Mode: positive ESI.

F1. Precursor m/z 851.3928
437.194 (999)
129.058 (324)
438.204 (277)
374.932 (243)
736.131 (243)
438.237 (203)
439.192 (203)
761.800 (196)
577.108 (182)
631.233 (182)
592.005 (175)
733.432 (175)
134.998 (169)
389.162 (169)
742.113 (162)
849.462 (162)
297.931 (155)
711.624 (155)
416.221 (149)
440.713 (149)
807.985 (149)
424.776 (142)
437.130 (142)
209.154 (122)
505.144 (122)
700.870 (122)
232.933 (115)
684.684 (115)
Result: Best ion formula, uncertain: C48H60NaO12+. This scan alone may not settle the call. Some main peaks are unassigned, so the spectrum may be mixed. RT 313 s.

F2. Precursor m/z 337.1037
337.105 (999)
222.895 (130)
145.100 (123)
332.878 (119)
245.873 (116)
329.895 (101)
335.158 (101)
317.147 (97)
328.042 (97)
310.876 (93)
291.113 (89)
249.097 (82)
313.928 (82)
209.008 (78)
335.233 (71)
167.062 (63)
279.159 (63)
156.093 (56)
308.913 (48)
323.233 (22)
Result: Composition C18H18NaO5+; not identified further. This ion alone may not settle the call. RT 322 s.

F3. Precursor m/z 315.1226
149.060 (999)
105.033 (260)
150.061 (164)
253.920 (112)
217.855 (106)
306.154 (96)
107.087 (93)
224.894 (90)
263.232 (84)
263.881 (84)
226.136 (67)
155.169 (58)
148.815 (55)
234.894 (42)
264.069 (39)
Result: [M+H]+ of C18H18O5; best candidate, uncertain: Diethylene glycol dibenzoate, O=C(OCCOCCOC(=O)c1ccccc1)c1ccccc1. This scan alone may not settle the call. Estimated probability 0.52. RT 323 s.
Chance of each structure for C18H18O5 [M+H]+: Diethylene glycol dibenzoate, O=C(OCCOCCOC(=O)c1ccccc1)c1ccccc1, p=0.52 | none of these, p=0.48
Fragment ions: m/z 105.033 C7H5O+ | m/z 107.087 C8H11+ | m/z 149.060 C9H9O2+

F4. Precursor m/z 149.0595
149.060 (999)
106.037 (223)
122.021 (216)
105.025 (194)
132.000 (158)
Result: Best ion formula, uncertain: C9H9O2+. RT 325 s.

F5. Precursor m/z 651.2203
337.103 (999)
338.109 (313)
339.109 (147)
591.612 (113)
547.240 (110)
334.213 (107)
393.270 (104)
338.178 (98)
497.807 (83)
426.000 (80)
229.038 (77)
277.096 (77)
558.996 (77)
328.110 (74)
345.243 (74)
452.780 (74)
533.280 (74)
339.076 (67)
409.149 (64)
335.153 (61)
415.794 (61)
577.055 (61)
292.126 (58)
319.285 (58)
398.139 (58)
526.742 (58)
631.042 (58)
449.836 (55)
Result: Best ion formula, uncertain: C36H36NaO10+. This ion alone may not settle the call. Estimated probability 0.61. RT 326 s.
Fragment ions: m/z 335.153 C18H23O6+

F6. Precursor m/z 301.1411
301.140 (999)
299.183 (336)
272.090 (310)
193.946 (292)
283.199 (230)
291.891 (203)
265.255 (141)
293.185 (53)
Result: Best ion formula, uncertain: C16H22NaO4+. This scan alone may not settle the call. RT 377 s.

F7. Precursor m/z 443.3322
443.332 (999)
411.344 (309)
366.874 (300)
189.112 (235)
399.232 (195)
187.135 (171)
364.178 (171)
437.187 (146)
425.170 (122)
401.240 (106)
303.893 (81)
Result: Best ion formula, uncertain: C23H48NaO6+. This ion alone may not settle the call. RT 407 s.

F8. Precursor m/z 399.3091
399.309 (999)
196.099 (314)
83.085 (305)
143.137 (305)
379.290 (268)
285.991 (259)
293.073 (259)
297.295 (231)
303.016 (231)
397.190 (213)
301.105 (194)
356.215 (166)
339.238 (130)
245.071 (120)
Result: Best ion formula, uncertain: C21H44NaO5+. This ion alone may not settle the call. Some main peaks are unassigned, so the spectrum may be mixed. RT 409 s.

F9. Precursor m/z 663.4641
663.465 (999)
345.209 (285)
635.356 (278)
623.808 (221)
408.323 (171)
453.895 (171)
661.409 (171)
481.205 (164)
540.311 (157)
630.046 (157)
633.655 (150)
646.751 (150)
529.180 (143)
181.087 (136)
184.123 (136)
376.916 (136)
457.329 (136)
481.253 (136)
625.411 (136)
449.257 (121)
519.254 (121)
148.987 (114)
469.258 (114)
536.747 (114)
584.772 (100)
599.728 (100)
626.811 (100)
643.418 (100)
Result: Best ion formula, uncertain: C33H68NaO11+. This ion alone may not settle the call. Some main peaks are unassigned, so the spectrum may be mixed. RT 410 s.

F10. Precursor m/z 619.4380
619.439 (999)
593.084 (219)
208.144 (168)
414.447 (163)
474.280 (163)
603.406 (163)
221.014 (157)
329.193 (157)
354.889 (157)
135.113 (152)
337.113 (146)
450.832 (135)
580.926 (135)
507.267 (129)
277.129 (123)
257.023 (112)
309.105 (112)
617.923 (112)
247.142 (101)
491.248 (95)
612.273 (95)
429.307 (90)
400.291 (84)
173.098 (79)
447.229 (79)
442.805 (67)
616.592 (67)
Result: Composition C31H64NaO10+; not identified further. This ion alone may not settle the call. RT 410 s.

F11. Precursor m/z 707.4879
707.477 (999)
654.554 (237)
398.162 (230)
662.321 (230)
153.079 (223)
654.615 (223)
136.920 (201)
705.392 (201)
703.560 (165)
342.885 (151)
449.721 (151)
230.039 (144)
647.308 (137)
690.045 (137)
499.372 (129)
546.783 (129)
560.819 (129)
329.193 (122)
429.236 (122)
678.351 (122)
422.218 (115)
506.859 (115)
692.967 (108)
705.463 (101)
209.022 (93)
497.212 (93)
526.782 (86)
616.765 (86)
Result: Best ion formula, uncertain: C35H72NaO12+. This ion alone may not settle the call. Some main peaks are unassigned, so the spectrum may be mixed. RT 410 s.

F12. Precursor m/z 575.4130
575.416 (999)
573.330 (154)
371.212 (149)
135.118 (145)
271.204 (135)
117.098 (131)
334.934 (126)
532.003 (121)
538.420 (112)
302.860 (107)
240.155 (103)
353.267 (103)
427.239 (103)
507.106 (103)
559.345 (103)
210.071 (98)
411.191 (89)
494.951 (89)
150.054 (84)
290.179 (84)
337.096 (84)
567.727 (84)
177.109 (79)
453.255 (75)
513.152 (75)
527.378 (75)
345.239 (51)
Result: Composition C29H60NaO9+; not identified further. This ion alone may not settle the call. RT 411 s.

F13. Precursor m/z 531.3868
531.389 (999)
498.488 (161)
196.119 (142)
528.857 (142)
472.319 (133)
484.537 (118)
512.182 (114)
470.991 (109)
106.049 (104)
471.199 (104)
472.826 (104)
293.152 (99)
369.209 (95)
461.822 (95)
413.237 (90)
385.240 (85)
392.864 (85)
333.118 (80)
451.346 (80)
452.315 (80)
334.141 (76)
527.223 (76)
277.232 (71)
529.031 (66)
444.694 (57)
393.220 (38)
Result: Best ion formula, uncertain: C27H56NaO8+. This ion alone may not settle the call. Some main peaks are unassigned, so the spectrum may be mixed. RT 413 s.

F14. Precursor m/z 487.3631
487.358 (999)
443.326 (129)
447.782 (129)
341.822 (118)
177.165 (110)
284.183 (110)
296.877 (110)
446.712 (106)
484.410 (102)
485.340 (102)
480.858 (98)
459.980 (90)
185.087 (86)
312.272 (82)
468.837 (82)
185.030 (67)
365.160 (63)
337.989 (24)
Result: Composition C25H52NaO7+; not identified further. This ion alone may not settle the call. RT 414 s.

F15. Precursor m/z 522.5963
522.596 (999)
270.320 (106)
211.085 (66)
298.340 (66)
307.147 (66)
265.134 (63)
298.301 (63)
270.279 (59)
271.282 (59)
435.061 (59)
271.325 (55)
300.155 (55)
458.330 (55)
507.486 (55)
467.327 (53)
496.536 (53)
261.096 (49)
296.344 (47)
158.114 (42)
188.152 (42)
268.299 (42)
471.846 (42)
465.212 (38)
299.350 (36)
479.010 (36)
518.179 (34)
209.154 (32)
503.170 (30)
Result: Best ion formula, uncertain: C36H76N+. RT 425 s.

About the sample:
Acquired on: maXis
Study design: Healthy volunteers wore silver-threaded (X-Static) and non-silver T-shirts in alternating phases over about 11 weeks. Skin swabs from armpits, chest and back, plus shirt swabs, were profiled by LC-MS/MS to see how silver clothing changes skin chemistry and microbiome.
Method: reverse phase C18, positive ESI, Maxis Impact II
Run type: blank
Data set: Lululemon clothes study
